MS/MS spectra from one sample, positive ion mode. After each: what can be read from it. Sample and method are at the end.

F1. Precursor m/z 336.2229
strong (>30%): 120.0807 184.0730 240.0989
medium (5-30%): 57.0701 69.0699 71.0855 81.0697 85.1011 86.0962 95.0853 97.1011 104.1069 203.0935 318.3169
By mass alone: 120.0807 C8H10N+, 104.1069 C5H14NO+, 97.1011 C7H13+, 95.0853 C7H11+, 86.0962 C5H12N+, 85.1011 C6H13+, 81.0697 C6H9+, 71.0855 C5H11+, 69.0699 C5H9+, 57.0701 C4H9+. Often a marker: 120.0807 (phenylalanine immonium), 104.1069 (choline); isomers are possible. Formula: undetermined. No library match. Observed at 829 s.

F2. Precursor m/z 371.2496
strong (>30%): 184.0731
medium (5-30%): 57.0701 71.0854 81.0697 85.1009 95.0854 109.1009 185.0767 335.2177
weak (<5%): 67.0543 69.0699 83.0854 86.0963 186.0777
By mass alone: 109.1009 C8H13+, 95.0854 C7H11+, 85.1009 C6H13+, 81.0697 C6H9+, 71.0854 C5H11+, 57.0701 C4H9+. Formula: undetermined. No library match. Observed at 830 s.

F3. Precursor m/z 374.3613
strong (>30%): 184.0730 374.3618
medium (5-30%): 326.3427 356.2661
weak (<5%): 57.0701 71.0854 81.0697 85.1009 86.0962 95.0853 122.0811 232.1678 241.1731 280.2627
By mass alone: 122.0811 C4H12NO3+, 95.0853 C7H11+, 86.0962 C5H12N+, 85.1009 C6H13+, 81.0697 C6H9+, 71.0854 C5H11+, 57.0701 C4H9+. Formula: undetermined. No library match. Observed at 830 s.

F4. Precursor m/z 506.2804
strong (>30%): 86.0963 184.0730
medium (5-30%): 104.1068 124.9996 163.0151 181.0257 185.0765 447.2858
By mass alone: 104.1068 C5H14NO+, 86.0963 C5H12N+. Formula: undetermined. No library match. Observed at 831 s.

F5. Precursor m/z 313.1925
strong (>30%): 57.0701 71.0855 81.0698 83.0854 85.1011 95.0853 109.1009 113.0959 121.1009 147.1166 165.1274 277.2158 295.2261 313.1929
Losses from the precursor: HCl to 277.2158. By mass alone: 165.1274 C11H17O+, 147.1166 C11H15+, 121.1009 C9H13+, 113.0959 C7H13O+, 109.1009 C8H13+, 95.0853 C7H11+, 85.1011 C6H13+, 83.0854 C6H11+, 81.0698 C6H9+, 71.0855 C5H11+, 57.0701 C4H9+. Formula: undetermined. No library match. Observed at 832 s.

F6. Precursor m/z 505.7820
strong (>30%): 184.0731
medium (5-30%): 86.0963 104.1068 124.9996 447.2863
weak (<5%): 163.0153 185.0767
By mass alone: 104.1068 C5H14NO+, 86.0963 C5H12N+. Formula: undetermined. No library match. Observed at 833 s.

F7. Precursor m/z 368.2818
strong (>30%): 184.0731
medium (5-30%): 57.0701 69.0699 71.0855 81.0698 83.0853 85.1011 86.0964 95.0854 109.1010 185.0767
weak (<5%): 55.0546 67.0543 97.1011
By mass alone: 109.1010 C8H13+, 95.0854 C7H11+, 86.0964 C5H12N+, 85.1011 C6H13+, 83.0853 C6H11+, 81.0698 C6H9+, 71.0855 C5H11+, 69.0699 C5H9+, 57.0701 C4H9+. Formula: undetermined. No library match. Observed at 833 s.

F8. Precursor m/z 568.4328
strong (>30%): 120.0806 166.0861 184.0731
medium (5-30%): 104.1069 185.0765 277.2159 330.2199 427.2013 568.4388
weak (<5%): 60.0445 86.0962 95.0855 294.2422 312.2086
By mass alone: 120.0806 C8H10N+, 104.1069 C5H14NO+. Often a marker: 120.0806 (phenylalanine immonium); isomers are possible. Formula: undetermined. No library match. Observed at 836 s.

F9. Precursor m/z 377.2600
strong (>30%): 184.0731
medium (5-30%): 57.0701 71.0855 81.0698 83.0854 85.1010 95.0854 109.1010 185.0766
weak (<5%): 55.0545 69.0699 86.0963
By mass alone: 109.1010 C8H13+, 95.0854 C7H11+, 85.1010 C6H13+, 83.0854 C6H11+, 81.0698 C6H9+, 71.0855 C5H11+, 57.0701 C4H9+. Formula: undetermined. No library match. Observed at 836 s.

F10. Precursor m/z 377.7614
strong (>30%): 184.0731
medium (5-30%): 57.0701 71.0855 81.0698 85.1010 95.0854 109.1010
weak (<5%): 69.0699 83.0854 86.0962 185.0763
By mass alone: 109.1010 C8H13+, 95.0854 C7H11+, 85.1010 C6H13+, 81.0698 C6H9+, 71.0855 C5H11+, 57.0701 C4H9+. Formula: undetermined. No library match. Observed at 837 s.

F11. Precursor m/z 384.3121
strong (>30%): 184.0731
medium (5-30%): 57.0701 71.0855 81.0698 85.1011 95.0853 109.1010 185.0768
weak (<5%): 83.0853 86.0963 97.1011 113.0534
By mass alone: 109.1010 C8H13+, 95.0853 C7H11+, 85.1011 C6H13+, 81.0698 C6H9+, 71.0855 C5H11+, 57.0701 C4H9+. Formula: undetermined. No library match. Observed at 838 s.

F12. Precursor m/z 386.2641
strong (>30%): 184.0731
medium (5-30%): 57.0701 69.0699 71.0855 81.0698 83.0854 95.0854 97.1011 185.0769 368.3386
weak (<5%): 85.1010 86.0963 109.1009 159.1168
By mass alone: 97.1011 C7H13+, 95.0854 C7H11+, 83.0854 C6H11+, 81.0698 C6H9+, 71.0855 C5H11+, 69.0699 C5H9+, 57.0701 C4H9+. Formula: undetermined. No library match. Observed at 839 s.

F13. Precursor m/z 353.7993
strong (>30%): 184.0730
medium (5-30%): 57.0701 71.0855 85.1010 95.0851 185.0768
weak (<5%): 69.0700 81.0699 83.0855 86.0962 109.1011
By mass alone: 95.0851 C7H11+, 85.1010 C6H13+, 71.0855 C5H11+, 57.0701 C4H9+. Formula: undetermined. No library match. Observed at 841 s.

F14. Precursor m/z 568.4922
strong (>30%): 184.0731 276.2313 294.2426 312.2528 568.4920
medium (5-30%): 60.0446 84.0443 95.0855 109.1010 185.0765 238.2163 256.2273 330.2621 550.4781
By mass alone: 109.1010 C8H13+, 95.0855 C7H11+, 84.0443 C4H6NO+, 60.0446 C2H6NO+. Formula: undetermined. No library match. Observed at 842 s.

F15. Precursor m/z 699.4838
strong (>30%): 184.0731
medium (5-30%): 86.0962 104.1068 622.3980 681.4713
By mass alone: 104.1068 C5H14NO+, 86.0962 C5H12N+. Candidate ion formulas, none certain: C34H73N2O8P2+ 0.25. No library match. Observed at 842 s.

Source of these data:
Species: Homo sapiens
Material: serum
Method: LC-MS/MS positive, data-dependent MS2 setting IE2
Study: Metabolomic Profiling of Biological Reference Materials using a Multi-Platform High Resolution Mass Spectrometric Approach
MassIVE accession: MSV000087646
